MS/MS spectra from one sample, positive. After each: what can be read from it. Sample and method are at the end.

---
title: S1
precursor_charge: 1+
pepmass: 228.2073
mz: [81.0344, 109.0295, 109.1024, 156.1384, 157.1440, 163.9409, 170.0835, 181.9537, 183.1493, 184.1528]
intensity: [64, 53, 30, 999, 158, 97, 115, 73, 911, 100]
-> Best ion formula, uncertain: C12H26N3O+. This scan alone may not settle the call. Estimated probability 0.84. RT 2.9 min.
Annotated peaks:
81.0344 C5H5O+ (C7H21N3 lost)
156.1384 C9H18NO+ (C3H8N2 lost)
183.1493 C10H19N2O+ (C2H7N lost)

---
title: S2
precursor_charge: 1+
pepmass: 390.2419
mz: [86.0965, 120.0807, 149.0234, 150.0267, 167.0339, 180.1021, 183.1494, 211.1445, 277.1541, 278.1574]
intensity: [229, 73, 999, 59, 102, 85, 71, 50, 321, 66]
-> Formula candidates: C18H36N3O4S+ (72% of fragment height). Small ions: 120.0807 C8H10N+, 86.0965 C5H12N+. RT 3.0 min.

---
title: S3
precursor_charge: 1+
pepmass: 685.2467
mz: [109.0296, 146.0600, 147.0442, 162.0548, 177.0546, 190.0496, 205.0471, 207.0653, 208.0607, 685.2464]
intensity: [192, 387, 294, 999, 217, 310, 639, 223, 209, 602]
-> No annotation. RT 3.0 min.

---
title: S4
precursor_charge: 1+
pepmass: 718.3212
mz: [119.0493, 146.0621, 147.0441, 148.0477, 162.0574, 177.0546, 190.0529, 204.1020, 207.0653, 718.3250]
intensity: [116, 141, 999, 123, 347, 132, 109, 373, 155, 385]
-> Unknown. RT 3.0 min.

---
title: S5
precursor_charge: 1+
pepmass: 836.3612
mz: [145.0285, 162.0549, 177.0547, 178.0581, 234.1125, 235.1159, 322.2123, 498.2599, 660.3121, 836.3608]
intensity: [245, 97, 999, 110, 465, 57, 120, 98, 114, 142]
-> Likely formula C43H53N3O14 ([M+H]+, ion C43H54N3O14+). Estimated probability 0.81. RT 2.9 min.
Annotated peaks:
145.0285 C9H5O2+
162.0549 C9H8NO2+
177.0547 C10H9O3+
234.1125 C13H16NO3+
322.2123 C17H28N3O3+
498.2599 C27H36N3O6+
660.3121 C33H46N3O11+ (C10H8O3 lost)
836.3608 C43H54N3O14+ precursor

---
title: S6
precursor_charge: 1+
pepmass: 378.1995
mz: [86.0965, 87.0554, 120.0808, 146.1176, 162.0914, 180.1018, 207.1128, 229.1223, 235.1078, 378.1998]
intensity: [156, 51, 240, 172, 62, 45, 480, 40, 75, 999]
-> Small ions: 120.0808 C8H10N+, 87.0554 C3H7N2O+, 86.0965 C5H12N+. RT 2.9 min.

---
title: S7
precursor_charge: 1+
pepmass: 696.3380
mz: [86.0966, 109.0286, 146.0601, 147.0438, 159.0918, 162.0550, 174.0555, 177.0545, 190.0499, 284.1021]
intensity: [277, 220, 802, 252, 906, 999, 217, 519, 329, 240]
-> Small ions: 159.0918 C10H11N2+, 109.0286 C6H5O2+, 86.0966 C5H12N+. RT 2.9 min.

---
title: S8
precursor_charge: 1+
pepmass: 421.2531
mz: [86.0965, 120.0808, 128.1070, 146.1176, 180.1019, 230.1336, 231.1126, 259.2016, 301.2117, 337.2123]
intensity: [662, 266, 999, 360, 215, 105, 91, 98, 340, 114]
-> Formula candidates: C19H37N2O8+ (89% of fragment height). If right, neutral C19H36N2O8, [M+H]+. If C19H37N2O8+: fragments: 337.2123 C18H29N2O4+, 301.2117 C15H29N2O4+, 259.2016 C13H27N2O3+, 231.1126 C13H15N2O2+, 180.1019 C10H14NO2+, 146.1176 C7H16NO2+, 128.1070 C7H14NO+, 120.0808 C8H10N+, 86.0965 C5H12N+. RT 2.9 min.

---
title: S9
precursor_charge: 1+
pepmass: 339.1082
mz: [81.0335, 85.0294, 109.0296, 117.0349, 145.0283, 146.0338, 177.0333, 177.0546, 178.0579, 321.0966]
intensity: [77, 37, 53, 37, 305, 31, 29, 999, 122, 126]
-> Tentatively HY-N2723, COc1cc(C=CC(=O)OCC2OC(O)C(O)C(O)C2O)ccc1O or a related isomer (C16H20O9, [M+H-H2O]+). Class: Cinnamic acids and derivatives. Estimated probability 0.51. RT 3.0 min.
Annotated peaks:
81.0335 C5H5O+
145.0283 C9H5O2+ (C7H14O6 lost)
177.0546 C10H9O3+ (C6H10O5 lost)
321.0966 C16H17O7+ (H2O lost)
Possible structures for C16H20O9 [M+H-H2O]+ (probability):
HY-N2723, COc1cc(C=CC(=O)OCC2OC(O)C(O)C(O)C2O)ccc1O 0.19
Feruloyl Hexoside, COc1cc(C=CC(=O)OC2OC(CO)C(O)C(O)C2O)ccc1O 0.14
none of these 0.67

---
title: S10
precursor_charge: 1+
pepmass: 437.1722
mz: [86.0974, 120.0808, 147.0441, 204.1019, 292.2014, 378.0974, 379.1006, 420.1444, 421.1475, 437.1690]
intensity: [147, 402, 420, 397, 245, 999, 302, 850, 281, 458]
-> Formula candidates: C24H25N2O6+ (68% of fragment height); C22H27ClN4NaO2+ (78% of fragment height). Neutral losses: NH3 to 420.1444, C3H9N to 378.0974. Small ions: 120.0808 C8H10N+, 86.0974 C5H12N+. RT 2.9 min.

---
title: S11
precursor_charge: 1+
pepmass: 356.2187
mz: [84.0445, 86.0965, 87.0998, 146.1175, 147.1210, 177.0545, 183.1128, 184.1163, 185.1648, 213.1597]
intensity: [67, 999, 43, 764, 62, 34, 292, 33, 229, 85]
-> Best ion formula, uncertain: C17H30N3O5+. Estimated probability 0.61. RT 2.9 min.
Annotated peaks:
84.0445 C4H6NO+
86.0965 C5H12N+
146.1175 C7H16NO2+
183.1128 C9H15N2O2+ (C8H15NO3 lost)
185.1648 C10H21N2O+ (C7H9NO4 lost)
213.1597 C11H21N2O2+ (C6H9NO3 lost)
Possible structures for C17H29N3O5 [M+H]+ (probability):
CCC(C)C(NC(=O)C(NC(=O)C1CCC(=O)N1)C(C)C)C(=O)OC (in silico) 0.06
COC(=O)C(CC(C)C)NC(=O)C(NC(=O)C1CCC(=O)N1)C(C)C (in silico) 0.04
none of these 0.90

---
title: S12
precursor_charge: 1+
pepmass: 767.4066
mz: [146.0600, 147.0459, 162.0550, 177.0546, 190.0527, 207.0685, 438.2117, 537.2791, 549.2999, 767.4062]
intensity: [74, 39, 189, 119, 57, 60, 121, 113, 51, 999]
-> Not annotated. RT 2.9 min.

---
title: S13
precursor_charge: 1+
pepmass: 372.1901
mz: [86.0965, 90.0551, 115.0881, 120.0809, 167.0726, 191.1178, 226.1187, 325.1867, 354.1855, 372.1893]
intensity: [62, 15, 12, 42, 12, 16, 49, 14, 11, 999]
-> Small ions: 120.0809 C8H10N+, 90.0551 C3H8NO2+, 86.0965 C5H12N+. RT 2.9 min.

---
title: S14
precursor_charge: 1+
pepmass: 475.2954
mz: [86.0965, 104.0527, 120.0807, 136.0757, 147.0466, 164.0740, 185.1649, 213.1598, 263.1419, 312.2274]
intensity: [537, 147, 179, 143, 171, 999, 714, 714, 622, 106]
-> Small ions: 120.0807 C8H10N+, 86.0965 C5H12N+. RT 2.9 min.

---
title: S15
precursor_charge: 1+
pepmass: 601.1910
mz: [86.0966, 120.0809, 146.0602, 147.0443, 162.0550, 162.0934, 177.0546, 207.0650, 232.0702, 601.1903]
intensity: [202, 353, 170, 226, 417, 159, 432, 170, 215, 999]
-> Small ions: 120.0809 C8H10N+, 86.0966 C5H12N+. RT 2.9 min.

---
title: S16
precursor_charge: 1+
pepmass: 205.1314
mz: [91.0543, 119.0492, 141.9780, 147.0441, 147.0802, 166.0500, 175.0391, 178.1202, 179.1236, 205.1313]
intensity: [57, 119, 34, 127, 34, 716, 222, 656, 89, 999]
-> Best ion formula, uncertain: C10H18N2NaO+. RT 2.9 min.

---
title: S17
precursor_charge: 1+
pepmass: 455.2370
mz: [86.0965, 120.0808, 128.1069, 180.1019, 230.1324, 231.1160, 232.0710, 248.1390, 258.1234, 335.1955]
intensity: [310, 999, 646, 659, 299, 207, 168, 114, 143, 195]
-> Best ion formula, uncertain: C22H35N2O8+. This scan alone may not settle the call. Estimated probability 0.74. RT 3.0 min.
Annotated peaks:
86.0965 C5H12N+
120.0808 C8H10N+
128.1069 C7H14NO+
180.1019 C10H14NO2+
231.1160 C18H15+
335.1955 C18H27N2O4+ (C4H8O4 lost)

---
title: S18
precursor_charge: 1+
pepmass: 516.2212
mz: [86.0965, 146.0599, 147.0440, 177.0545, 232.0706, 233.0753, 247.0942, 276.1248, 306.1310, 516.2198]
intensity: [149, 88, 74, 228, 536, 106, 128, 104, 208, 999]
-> [M+Na]+ of C25H35NO9, probably COc1cc(C(NCCO)C(CO)Oc2c(OC)cc(C=CCO)cc2OC)cc(OC)c1OC. Estimated probability 0.72. RT 2.8 min.
Annotated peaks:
86.0965 C5H12N+
146.0599 C9H8NO+
147.0440 C9H7O2+
177.0545 C10H9O3+
232.0706 C11H13NaO4+•
247.0942 C12H16NaO4+
276.1248 C15H18NO4+
306.1310 C14H21NNaO5+
516.2198 C25H35NNaO9+ precursor
Possible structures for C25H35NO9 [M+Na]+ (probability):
COc1cc(C(NCCO)C(CO)Oc2c(OC)cc(C=CCO)cc2OC)cc(OC)c1OC 0.72
none of these 0.28

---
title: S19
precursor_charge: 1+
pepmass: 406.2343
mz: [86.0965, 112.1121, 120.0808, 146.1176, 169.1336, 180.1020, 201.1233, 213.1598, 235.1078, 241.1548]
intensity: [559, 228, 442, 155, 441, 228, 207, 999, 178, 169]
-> Best ion formula, uncertain: C21H32N3O5+. Estimated probability 0.71. RT 3.0 min.
Annotated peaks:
86.0965 C5H12N+
112.1121 C7H14N+
120.0808 C8H10N+
146.1176 C7H16NO2+
169.1336 C9H17N2O+
180.1020 C10H14NO2+
201.1233 C9H17N2O3+
213.1598 C11H21N2O2+ (C10H11NO3 lost)
235.1078 C12H15N2O3+ (C9H17NO2 lost)
241.1548 C12H21N2O3+ (C9H11NO2 lost)

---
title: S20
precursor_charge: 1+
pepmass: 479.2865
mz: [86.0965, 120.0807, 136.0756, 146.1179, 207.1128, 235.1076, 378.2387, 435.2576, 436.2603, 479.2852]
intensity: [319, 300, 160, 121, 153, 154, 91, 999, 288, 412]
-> Small ions: 146.1179 C7H16NO2+, 120.0807 C8H10N+, 86.0965 C5H12N+. RT 2.9 min.

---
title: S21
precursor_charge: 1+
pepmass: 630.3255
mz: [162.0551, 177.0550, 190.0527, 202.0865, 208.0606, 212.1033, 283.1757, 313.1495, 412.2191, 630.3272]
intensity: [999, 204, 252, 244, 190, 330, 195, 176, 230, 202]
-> No confident match or formula. RT 2.9 min.

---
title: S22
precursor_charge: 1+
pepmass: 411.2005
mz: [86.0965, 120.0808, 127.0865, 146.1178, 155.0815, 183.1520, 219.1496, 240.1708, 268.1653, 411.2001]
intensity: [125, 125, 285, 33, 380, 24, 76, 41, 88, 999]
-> Small ions: 146.1178 C7H16NO2+, 120.0808 C8H10N+, 86.0965 C5H12N+. RT 2.9 min.

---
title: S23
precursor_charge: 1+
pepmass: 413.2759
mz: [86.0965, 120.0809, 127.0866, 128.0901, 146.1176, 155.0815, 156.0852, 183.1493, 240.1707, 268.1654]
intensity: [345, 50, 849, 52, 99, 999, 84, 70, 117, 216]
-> Best ion formula, uncertain: C20H37N4O5+. Estimated probability 0.58. RT 2.9 min.
Annotated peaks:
86.0965 C5H12N+
120.0809 C8H10N+
127.0866 C6H11N2O+
146.1176 C7H16NO2+
155.0815 C7H11N2O2+
183.1493 C10H19N2O+
240.1707 C12H22N3O2+ (C8H15NO3 lost)
268.1654 C13H22N3O3+ (C7H15NO2 lost)

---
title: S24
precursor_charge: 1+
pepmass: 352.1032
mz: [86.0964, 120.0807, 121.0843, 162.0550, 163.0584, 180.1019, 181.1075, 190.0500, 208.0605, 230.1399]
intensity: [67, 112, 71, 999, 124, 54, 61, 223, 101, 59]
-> Neutral losses: C6H10O5 to 190.0500. Small ions: 120.0807 C8H10N+, 86.0964 C5H12N+. RT 2.9 min.

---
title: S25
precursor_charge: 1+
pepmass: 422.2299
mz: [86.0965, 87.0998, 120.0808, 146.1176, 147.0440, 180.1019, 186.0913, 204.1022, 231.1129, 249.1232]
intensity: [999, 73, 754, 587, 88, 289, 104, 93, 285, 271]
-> Small ions: 120.0808 C8H10N+, 86.0965 C5H12N+. RT 3.0 min.

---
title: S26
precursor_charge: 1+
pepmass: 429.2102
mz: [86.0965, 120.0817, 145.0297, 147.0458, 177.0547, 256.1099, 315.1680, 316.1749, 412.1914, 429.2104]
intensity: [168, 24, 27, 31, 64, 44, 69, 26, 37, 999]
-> Small ions: 120.0817 C8H10N+, 86.0965 C5H12N+. RT 2.9 min.

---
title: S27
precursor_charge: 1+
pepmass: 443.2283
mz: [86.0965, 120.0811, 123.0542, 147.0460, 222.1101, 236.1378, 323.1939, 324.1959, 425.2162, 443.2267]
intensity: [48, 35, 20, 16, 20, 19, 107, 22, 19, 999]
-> Best ion formula, uncertain: C21H32N4NaO5+. This ion alone may not settle the call. Estimated probability 0.71. RT 2.9 min.
Annotated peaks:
86.0965 C5H12N+
120.0811 C8H10N+
222.1101 C10H17NNaO3+
236.1378 C10H19N3NaO2+
323.1939 C15H28N2NaO4+ (C6H4N2O lost)
425.2162 C21H30N4NaO4+ (H2O lost)
443.2267 C21H32N4NaO5+ precursor

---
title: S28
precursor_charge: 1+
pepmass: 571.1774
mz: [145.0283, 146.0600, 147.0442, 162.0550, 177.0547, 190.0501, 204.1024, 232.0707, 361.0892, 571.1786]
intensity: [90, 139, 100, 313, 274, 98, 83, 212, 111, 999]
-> Unassigned. RT 2.9 min.

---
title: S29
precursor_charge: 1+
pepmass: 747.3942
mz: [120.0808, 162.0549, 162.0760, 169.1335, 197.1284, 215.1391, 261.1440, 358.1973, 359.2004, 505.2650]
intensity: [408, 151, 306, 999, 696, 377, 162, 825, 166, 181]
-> Small ions: 120.0808 C8H10N+. RT 2.9 min.

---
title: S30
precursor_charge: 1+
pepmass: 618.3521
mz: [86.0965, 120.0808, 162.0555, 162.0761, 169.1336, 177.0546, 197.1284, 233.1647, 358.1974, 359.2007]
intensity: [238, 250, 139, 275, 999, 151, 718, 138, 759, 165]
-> Small ions: 120.0808 C8H10N+, 86.0965 C5H12N+. RT 2.8 min.

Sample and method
Source: Zea mays
Instrument: Q-Exactive
Preparation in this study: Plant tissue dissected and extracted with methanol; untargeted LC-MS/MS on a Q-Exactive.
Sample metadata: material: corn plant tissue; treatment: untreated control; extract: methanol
Data set: Corn-Bacillus Interaction V
Keywords: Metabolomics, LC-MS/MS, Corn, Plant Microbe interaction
